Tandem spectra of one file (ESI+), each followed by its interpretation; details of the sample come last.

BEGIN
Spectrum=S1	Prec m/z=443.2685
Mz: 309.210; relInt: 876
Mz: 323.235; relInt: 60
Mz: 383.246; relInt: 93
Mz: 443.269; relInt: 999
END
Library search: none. Candidate ion formulas, none certain: C29H35N2O2+ (score 0.15, explains 72%). Precursor loses C2H4O2 to 383.246. tR 187 s.

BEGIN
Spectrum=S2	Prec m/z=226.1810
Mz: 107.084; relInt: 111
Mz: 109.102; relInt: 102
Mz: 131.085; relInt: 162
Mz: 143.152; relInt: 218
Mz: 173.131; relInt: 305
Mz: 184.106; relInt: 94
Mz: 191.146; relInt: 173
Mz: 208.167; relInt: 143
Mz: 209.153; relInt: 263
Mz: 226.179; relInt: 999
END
Tentative composition C13H24NO2+. This spectrum alone may not be enough to confirm it. tR 197 s.

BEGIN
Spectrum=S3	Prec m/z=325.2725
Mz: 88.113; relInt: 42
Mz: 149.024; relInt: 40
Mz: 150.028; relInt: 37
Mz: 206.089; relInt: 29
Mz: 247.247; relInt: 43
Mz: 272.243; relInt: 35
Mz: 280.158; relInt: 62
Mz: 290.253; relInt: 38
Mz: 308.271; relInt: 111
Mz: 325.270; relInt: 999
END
Ion formula C18H38NaO3+; adduct and structure open. This ion alone may not settle the call. tR 171 s.

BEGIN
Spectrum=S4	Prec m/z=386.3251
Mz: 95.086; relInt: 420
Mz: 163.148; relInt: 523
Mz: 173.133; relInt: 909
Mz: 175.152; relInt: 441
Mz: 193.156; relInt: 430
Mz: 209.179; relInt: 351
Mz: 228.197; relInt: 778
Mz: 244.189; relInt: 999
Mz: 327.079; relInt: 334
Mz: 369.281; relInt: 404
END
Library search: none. No formula scored well. Small ions: 173.133 C13H17+, 163.148 C12H19+, 95.086 C7H11+. tR 182 s.

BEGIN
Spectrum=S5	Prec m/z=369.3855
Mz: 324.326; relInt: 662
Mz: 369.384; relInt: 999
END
Tentative composition C23H49N2O+. tR 190 s.
Ranked candidates for C23H48N2O [M+H]+: Stearamidopropyl dimethylamine, CCCCCCCCCCCCCCCCCC(=O)NCCCN(C)C (0.19) | N-[3-(dimethylamino)propyl]-16-methylheptadecanamide, CC(C)CCCCCCCCCCCCCCC(=O)NCCCN(C)C (0.12) | N-[1-(dimethylamino)propan-2-yl]octadecanamide, CCCCCCCCCCCCCCCCCC(=O)NC(C)CN(C)C (0.05) | not listed (0.64)

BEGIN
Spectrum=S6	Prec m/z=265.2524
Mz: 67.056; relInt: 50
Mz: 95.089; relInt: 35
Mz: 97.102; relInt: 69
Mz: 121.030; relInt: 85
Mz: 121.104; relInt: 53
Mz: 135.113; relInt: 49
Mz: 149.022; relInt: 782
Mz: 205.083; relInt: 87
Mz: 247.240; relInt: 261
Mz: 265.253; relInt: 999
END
Tentative composition C18H33O+. May be an in-source fragment. tR 174 s.

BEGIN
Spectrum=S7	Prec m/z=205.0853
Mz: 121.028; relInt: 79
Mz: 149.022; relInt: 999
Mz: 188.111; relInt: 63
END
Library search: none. Candidate ion formulas, none certain: C12H13O3+ (score 0.79, explains 49%). Precursor loses C4H8 to 149.022. tR 184 s.

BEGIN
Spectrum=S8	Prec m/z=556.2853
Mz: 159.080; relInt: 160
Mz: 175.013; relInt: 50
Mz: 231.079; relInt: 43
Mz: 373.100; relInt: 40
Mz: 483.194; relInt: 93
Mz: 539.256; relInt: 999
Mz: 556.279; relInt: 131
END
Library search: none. Candidate ion formulas, none certain: C24H43N3NaO10+ (score 0.23, explains 90%); C30H42N3O5S+ (score 0.13, explains 90%). Precursor loses NH3 to 539.256. tR 175 s.

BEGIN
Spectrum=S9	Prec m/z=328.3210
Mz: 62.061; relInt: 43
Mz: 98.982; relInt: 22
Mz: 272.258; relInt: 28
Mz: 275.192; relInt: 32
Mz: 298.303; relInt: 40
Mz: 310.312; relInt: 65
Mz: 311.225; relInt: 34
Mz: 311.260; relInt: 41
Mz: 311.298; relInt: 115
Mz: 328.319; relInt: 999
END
Ion formula C20H42NO2+; adduct and structure open. tR 197 s.

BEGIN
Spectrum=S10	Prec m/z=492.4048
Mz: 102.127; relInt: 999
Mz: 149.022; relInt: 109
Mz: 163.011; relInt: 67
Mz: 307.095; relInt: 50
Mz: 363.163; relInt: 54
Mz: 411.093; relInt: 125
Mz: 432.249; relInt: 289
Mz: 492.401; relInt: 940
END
Tentative composition C30H54NO4+. This spectrum alone may not be enough to confirm it. tR 206 s.

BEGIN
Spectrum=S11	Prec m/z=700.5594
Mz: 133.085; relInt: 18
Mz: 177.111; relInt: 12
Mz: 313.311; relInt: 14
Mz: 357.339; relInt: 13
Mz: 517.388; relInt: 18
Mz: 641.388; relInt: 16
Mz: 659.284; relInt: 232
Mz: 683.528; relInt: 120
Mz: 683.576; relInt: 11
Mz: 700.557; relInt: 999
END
Tentative composition C36H78NO11+. tR 193 s.

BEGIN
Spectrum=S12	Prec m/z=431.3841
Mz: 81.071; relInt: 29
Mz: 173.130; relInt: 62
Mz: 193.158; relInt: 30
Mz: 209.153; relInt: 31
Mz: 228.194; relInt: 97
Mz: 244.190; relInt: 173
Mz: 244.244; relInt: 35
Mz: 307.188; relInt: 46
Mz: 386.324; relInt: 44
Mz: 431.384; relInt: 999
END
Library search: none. No formula scored well. Precursor loses C2H7N to 386.324. tR 182 s.

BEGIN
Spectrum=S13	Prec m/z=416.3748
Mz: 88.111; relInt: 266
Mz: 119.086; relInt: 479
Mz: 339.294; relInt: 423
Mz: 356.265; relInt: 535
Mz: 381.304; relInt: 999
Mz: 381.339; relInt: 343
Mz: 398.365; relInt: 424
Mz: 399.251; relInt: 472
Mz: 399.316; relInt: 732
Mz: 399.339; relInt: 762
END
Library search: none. No formula scored well. Precursor loses H2O to 398.365, H2O + NH3 to 381.339. Small ions: 119.086 C9H11+. tR 207 s.

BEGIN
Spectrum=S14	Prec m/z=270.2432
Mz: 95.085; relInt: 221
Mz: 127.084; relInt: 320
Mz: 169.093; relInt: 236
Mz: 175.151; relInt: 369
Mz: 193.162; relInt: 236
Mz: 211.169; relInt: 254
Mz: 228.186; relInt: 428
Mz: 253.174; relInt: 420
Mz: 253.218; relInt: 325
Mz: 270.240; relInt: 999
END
Ion formula C16H32NO2+; adduct and structure open. tR 186 s.

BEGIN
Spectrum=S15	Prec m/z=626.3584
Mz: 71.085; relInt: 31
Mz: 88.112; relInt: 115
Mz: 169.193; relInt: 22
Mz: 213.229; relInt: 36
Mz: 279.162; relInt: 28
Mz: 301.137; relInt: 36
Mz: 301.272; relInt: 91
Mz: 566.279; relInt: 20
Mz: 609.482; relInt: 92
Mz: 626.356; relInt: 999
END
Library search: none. No formula scored well. Small ions: 88.112 C5H14N+, 71.085 C5H11+. tR 180 s.

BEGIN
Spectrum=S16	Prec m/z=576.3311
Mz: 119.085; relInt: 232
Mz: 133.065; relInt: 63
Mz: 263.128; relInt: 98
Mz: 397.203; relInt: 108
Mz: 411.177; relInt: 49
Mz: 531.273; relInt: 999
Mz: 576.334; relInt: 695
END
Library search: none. No formula scored well. Precursor loses C2H7N to 531.273. Small ions: 119.085 C9H11+. tR 172 s.

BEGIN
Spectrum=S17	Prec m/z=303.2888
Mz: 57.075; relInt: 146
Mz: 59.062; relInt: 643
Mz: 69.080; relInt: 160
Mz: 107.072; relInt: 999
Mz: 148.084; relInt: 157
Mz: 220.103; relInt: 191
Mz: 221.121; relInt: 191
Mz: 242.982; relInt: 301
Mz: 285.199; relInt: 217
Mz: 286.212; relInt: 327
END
Tentative composition C18H39O3+. This ion alone may not settle the call. tR 171 s.

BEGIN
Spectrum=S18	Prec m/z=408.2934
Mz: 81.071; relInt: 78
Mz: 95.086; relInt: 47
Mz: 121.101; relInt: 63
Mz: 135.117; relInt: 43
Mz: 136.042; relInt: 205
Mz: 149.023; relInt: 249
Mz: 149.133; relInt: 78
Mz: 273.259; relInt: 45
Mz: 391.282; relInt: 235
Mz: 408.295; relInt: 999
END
Ion C24H42NO2S+, likely [M+H]+ of C24H41NO2S; structure open. tR 203 s.
Ranked candidates for C24H41NO2S [M+H]+: COC(=O)C(CS)NCC=C(C)CCC=C(C)CCC=C(C)CCC=C(C)C (0.48) | COC(=O)C(N)CSCC=C(C)CCC=C(C)CCC=C(C)CCC=C(C)C (0.05) | COC(=O)C(N)CSC(C=C(C)CCC=C(C)C)CC=C(C)CCC=C(C)C (0.04) | not listed (0.43)

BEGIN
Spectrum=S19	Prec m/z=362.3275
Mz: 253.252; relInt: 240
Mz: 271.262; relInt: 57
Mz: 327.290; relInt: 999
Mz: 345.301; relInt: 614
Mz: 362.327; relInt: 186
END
Probably MG 17:0, C20H40O4, as [M+NH4]+. tR 189 s.

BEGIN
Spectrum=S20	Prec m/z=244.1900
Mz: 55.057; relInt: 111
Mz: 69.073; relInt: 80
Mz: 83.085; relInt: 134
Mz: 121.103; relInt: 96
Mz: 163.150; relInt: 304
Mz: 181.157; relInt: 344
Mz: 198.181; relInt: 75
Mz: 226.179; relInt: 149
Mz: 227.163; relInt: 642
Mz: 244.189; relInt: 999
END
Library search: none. No formula scored well. Precursor loses NH3 to 227.163, H2O to 226.179. Small ions: 83.085 C6H11+. tR 197 s.

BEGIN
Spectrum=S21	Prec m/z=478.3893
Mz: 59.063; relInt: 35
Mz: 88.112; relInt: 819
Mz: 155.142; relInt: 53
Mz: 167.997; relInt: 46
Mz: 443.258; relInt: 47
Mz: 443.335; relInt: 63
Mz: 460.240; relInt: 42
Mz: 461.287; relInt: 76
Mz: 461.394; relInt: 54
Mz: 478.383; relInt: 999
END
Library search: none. Candidate ion formulas, none certain: C29H52NO4+ (score 0.30, explains 36%). Small ions: 88.112 C5H14N+. tR 188 s.

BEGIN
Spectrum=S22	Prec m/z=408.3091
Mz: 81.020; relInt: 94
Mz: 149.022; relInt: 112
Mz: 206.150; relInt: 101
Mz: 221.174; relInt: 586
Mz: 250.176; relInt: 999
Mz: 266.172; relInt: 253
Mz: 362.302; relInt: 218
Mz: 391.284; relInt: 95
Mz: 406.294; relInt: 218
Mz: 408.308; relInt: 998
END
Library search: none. Candidate ion formulas, none certain: C22H43NNaO4+ (score 0.11, explains 76%). Precursor loses CH2O2 to 362.302. tR 179 s.

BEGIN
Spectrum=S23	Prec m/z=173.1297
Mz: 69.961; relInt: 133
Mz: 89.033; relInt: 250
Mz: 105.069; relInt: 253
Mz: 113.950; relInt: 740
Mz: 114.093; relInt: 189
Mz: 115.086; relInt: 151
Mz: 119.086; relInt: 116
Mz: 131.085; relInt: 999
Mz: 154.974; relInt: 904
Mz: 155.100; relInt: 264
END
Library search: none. No formula scored well. Small ions: 115.086 C5H11N2O+. tR 184 s.

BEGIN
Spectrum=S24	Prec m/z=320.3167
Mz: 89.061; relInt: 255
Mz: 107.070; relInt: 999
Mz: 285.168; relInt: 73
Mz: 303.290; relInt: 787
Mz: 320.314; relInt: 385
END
Tentatively 2-(2-tetradecoxyethoxy)ethanol, CCCCCCCCCCCCCCOCCOCCO or a related isomer (C18H38O3, [M+NH4]+). tR 171 s.
Ranked candidates for C18H38O3 [M+NH4]+: 2-(2-tetradecoxyethoxy)ethanol, CCCCCCCCCCCCCCOCCOCCO (0.61) | not listed (0.39)

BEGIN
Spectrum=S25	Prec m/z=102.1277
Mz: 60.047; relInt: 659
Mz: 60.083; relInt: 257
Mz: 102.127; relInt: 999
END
Tentative composition C6H16N+. tR 184 s.

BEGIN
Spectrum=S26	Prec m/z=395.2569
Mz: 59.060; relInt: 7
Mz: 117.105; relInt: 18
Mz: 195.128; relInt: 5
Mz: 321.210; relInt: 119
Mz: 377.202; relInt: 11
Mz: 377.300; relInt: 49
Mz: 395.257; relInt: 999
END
Ion formula C21H40KO4+; adduct and structure open. This ion alone may not settle the call. tR 175 s.

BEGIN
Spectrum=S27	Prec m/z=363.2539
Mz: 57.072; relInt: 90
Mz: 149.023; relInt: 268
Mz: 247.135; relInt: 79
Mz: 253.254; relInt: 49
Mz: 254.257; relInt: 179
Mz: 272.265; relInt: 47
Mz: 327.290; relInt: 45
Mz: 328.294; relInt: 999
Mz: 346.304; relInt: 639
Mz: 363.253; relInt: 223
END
Tentative composition C22H35O4+. Some main peaks are unassigned, so the spectrum may be mixed. tR 195 s.

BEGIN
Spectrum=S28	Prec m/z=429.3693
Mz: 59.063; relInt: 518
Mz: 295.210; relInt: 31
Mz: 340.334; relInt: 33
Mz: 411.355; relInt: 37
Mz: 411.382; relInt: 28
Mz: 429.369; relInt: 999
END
Ion formula C24H49N2O4+; adduct and structure open. This ion alone may not settle the call. tR 205 s.

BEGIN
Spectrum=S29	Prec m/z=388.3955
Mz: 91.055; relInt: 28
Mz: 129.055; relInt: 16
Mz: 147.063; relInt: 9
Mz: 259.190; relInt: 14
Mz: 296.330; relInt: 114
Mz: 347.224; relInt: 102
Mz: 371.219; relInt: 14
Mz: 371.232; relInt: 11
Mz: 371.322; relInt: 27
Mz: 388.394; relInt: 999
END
N-Benzyldimethylstearyl ammonium, CCCCCCCCCCCCCCCCCC[N+](C)(C)Cc1ccccc1 or a close isomer (C27H50N, [M]+). tR 171 s.

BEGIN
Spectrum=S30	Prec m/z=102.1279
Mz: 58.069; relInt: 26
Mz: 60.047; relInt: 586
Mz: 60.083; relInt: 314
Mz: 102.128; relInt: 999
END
Tentative composition C6H16N+. tR 209 s.

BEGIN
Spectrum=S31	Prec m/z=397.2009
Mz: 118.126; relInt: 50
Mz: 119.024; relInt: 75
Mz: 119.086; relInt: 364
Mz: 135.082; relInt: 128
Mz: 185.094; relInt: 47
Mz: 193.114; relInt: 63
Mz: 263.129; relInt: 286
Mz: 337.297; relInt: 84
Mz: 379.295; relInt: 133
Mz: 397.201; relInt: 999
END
Tentative composition C24H29O5+. This spectrum alone may not be enough to confirm it. tR 185 s.

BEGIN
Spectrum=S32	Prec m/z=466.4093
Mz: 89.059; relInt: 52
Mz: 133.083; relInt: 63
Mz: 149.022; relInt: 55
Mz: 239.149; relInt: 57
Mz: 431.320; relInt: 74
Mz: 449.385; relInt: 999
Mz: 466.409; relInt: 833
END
Tentatively CCCCCCCCCCCCCCCOCCOCCOCCOCCOCCO or a related isomer (C25H52O6, [M+NH4]+). Class: Organooxygen compounds. tR 187 s.
Ranked candidates for C25H52O6 [M+NH4]+: CCCCCCCCCCCCCCCOCCOCCOCCOCCOCCO (0.58) | not listed (0.42)

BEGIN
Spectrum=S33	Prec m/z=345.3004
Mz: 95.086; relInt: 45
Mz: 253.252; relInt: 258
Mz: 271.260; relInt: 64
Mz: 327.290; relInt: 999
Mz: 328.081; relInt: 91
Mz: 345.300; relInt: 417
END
A weak lead: MG 17:0, C20H40O4, [M+H]+. tR 189 s.

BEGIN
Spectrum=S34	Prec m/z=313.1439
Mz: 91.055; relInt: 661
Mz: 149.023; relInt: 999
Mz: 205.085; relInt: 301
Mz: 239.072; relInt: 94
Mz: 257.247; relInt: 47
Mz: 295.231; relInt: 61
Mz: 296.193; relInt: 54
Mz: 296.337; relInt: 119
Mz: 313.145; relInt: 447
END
[M+H]+ of C19H20O4; probably Benzyl butyl phthalate, CCCCOC(=O)c1ccccc1C(=O)OCc1ccccc1 or a near isomer. Class: Benzene and substituted derivatives. tR 191 s.
Ranked candidates for C19H20O4 [M+H]+: Benzyl butyl phthalate, CCCCOC(=O)c1ccccc1C(=O)OCc1ccccc1 (0.44) | not listed (0.56)

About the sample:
Species: Homo sapiens
Sample: genotype: vector control; treatment: BSA-oleate; strain: HuH-7_Lok; material: HuH-7_Lok liver cell line cells; medium: delipidated serum DMEM; dose: 200 µM oleate for 24 h
Project: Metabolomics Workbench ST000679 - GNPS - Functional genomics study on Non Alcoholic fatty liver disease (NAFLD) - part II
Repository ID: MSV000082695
